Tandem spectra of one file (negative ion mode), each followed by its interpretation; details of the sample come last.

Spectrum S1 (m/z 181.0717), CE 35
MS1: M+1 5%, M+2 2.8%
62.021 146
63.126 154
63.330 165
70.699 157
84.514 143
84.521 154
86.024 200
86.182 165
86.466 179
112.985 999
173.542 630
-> Ion formula probably C6H13O6-. Some main peaks are unassigned, so the spectrum may be mixed. Observed at 680 s.

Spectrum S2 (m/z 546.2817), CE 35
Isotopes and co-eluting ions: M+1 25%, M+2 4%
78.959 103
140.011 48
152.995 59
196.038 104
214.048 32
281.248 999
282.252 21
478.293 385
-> Tentatively the lipid LPE 18:1 (C23H46NO7P, [M-H+HCOONa]-). Another ion of the same compound would help confirm this. (p = 0.52). Observed at 681 s.
Peaks: 78.959 O3P-; 281.248 C18H33O2-; 478.293 C23H45NO7P- (loss of CHNaO2)

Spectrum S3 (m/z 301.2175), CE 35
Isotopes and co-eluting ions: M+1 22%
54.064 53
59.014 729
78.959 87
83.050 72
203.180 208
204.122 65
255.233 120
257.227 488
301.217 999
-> Probably FA 20:5, C20H30O2, as [M-H]-. (p = 0.89). Observed at 690 s.
Peaks: 59.014 C2H3O2-; 83.050 C5H7O-; 203.180 C15H23- (loss of C5H6O2); 257.227 C19H29- (loss of CO2); 301.217 C20H29O2- precursor

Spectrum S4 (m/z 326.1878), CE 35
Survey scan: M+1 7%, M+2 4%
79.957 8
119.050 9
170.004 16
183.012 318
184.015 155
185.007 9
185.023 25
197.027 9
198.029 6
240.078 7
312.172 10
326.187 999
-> Tentatively 4-dodecan-6-ylbenzenesulfonic acid, CCCCCCC(CCCCC)c1ccc(S(=O)(=O)O)cc1 or a related isomer (C18H30O3S, [M-H]-). Class: Benzene and substituted derivatives. The selected precursor is its M+1 isotope peak. (p = 0.51). Observed at 686 s.

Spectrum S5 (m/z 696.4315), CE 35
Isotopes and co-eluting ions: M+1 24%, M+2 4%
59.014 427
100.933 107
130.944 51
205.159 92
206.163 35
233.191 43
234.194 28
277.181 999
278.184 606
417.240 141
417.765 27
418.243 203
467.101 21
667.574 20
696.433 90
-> Ion formula C40H59N2O8-; adduct and structure open. The selected precursor is its M+1 isotope peak. (p = 0.98). Observed at 688 s.

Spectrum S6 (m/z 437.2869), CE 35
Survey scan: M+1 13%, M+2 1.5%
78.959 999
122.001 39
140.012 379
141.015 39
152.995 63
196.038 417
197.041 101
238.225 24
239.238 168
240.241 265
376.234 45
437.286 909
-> Ion formula C21H43NO6P-; adduct and structure open. The selected precursor is its M+1 isotope peak. (p = 0.98). Observed at 688 s.

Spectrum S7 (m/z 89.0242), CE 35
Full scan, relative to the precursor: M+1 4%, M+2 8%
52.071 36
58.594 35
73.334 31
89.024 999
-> Ion formula C3H5O3-; adduct and structure open. This scan alone may not settle the call. Observed at 688 s.

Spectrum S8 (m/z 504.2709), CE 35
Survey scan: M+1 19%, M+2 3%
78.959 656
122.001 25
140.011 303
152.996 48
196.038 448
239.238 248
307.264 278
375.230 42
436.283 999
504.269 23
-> Probably LPE O-16:1, C21H44NO6P, as [M-H+HCOONa]-. Another ion of the same compound would help confirm this. (p = 0.87). Observed at 690 s.
Peaks: 78.959 O3P-; 239.238 C16H31O-; 307.264 C20H35O2-; 375.230 C19H36O5P-; 436.283 C21H43NO6P- (loss of CHNaO2); 504.269 C22H44NNaO8P- precursor

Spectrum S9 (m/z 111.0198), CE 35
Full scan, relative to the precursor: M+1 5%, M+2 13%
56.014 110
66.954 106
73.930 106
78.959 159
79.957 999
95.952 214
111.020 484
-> Likely inorganic or metal-containing ion. (p = 0.80). Observed at 674 s.

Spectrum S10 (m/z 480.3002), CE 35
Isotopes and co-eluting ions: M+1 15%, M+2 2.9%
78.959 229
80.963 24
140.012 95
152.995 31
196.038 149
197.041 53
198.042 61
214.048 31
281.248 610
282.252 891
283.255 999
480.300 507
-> Probably LPE 18:1, C23H46NO7P, as [M-H]-. The selected precursor is its M+2 isotope peak. (p = 0.79). Observed at 679 s.

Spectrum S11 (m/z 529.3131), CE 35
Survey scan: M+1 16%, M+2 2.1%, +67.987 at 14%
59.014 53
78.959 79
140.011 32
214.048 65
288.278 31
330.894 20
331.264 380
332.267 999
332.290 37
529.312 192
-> Ion formula probably C27H47NO7P-. The selected precursor is its M+1 isotope peak. Observed at 676 s.

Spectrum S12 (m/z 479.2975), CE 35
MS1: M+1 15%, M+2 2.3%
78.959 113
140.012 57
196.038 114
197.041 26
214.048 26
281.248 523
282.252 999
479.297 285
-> Ion formula C23H45NO7P-; adduct and structure open. The selected precursor is its M+1 isotope peak. Observed at 679 s.

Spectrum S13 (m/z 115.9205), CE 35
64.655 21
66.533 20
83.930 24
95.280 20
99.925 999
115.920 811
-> Likely inorganic or metal-containing ion. This scan alone may not settle the call. (p = 0.78). Observed at 679 s.

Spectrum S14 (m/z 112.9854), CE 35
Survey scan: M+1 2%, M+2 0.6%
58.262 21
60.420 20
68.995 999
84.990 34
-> Ion formula probably C2F3O2-. (p = 0.54). Observed at 682 s.
Peaks: 68.995 CF3- (loss of CO2)
Chance of each structure for C2HF3O2 [M-H]-: Trifluoroacetic acid, O=C(O)C(F)(F)F, p=0.49; something else, p=0.51

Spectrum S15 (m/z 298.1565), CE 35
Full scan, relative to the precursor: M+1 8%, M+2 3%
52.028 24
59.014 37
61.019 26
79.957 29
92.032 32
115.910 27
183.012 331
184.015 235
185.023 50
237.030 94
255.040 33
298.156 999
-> Ion formula C16H25O3S-; adduct and structure open. The selected precursor is its M+1 isotope peak. Observed at 685 s.

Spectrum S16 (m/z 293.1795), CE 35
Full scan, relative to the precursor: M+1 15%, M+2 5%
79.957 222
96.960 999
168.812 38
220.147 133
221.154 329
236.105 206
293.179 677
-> Tentatively Myristyl sulfate, CCCCCCCCCCCCCCOS(=O)(=O)O or a related isomer (C14H30O4S, [M-H]-). (p = 0.51). Observed at 683 s.
Peaks: 96.960 HO4S-; 221.154 C14H21O2- (loss of H8O2S); 293.179 C14H29O4S- precursor
Chance of each structure for C14H30O4S [M-H]-: Myristyl sulfate, CCCCCCCCCCCCCCOS(=O)(=O)O, p=0.51; sodium-tetradecyl-sulfate, CCCCC(CC)CCC(CC(C)C)OS(=O)(=O)O, p=0.11; something else, p=0.38

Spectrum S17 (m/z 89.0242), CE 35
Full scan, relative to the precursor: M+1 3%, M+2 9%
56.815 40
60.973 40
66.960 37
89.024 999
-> Ion formula probably C3H5O3-. This scan alone may not settle the call. Observed at 682 s.

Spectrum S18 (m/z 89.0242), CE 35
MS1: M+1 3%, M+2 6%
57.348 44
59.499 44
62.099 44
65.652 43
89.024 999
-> Ion formula C3H5O3-; adduct and structure open. This scan alone may not settle the call. Observed at 678 s.

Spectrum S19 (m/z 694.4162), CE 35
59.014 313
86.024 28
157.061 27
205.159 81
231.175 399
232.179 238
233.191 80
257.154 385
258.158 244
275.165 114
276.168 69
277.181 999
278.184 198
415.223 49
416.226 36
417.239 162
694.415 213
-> C40H57N2O8-; most likely C40H58N2O8 as [M-H]-. No structure assigned. The selected precursor is its M+1 isotope peak. (p = 0.89). Observed at 683 s.

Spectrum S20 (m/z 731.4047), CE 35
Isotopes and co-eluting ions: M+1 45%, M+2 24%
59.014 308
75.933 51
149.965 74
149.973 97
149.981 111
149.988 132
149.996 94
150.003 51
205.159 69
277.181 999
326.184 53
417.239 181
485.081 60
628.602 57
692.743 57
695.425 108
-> [M+Cl]- of C40H60N2O8; best candidate, uncertain: Antioxidant 697, CC(C)(C)c1cc(CCC(=O)OCCNC(=O)C(=O)NCCOC(=O)CCc2cc(C(C)(C)C)c(O)c(C(C)(C)C)c2)cc(C(C)(C)C)c1O. This scan alone may not settle the call. (p = 0.63). Observed at 680 s.
Peaks: 59.014 C2H3O2-; 149.996 C4H5ClNO3-; 150.003 C3H4NO6-; 205.159 C14H21O-; 277.181 C17H25O3-; 695.425 C40H59N2O8- (loss of HCl)
Chance of each structure for C40H60N2O8 [M+Cl]-: Antioxidant 697, CC(C)(C)c1cc(CCC(=O)OCCNC(=O)C(=O)NCCOC(=O)CCc2cc(C(C)(C)C)c(O)c(C(C)(C)C)c2)cc(C(C)(C)C)c1O, p=0.63; something else, p=0.37

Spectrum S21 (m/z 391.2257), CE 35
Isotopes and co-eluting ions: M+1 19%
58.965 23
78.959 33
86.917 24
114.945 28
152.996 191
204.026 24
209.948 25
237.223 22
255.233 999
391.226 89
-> Tentatively CPA(16:0/0:0), CCCCCCCCCCCCCCCC(=O)OCC1COP(=O)(O)O1 or a related isomer (C19H37O6P, [M-H]-). (p = 0.63). Observed at 681 s.
Peaks: 152.996 C3H6O5P-; 255.233 C16H31O2-; 391.226 C19H36O6P- precursor
Chance of each structure for C19H37O6P [M-H]-: CPA(16:0/0:0), CCCCCCCCCCCCCCCC(=O)OCC1COP(=O)(O)O1, p=0.63; something else, p=0.37

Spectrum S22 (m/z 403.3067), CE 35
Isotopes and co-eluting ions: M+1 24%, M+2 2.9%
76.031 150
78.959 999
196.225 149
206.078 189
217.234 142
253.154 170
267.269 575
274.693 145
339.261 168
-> Ion formula probably C22H43O6-. Some main peaks are unassigned, so the spectrum may be mixed. Observed at 679 s.

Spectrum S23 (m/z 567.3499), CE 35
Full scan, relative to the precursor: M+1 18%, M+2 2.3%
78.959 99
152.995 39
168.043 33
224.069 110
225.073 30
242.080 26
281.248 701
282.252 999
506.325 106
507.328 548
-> Ion formula C27H53NO9P-; adduct and structure open. The selected precursor is its M+1 isotope peak. Observed at 677 s.

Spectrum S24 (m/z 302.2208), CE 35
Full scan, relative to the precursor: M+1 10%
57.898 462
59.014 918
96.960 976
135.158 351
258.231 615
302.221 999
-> Ion formula C20H29O2-; adduct and structure open. The selected precursor is its M+1 isotope peak. Observed at 692 s.

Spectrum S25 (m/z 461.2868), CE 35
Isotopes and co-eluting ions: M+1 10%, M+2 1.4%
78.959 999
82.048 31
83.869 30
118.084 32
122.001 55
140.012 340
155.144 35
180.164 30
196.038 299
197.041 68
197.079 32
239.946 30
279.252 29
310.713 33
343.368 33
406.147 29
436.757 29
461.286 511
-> Tentatively the lipid LPE O-18:3 (C23H44NO6P, [M-H]-). The selected precursor is its M+1 isotope peak. (p = 0.56). Observed at 676 s.

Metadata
Sample origin: Homo sapiens
Acquired on: Thermo Fusion Tribrid Orbitrap
Treatment: before FMT-AID
Clinical group: ulcerative colitis
Material: colon biopsy
Sample: chromatography: Reversed phase; ACQUITY UPLC CSH C18 (100 x 1 mm, 1.7 um); sample source: Biopsy; factor: Pre-FMT
Data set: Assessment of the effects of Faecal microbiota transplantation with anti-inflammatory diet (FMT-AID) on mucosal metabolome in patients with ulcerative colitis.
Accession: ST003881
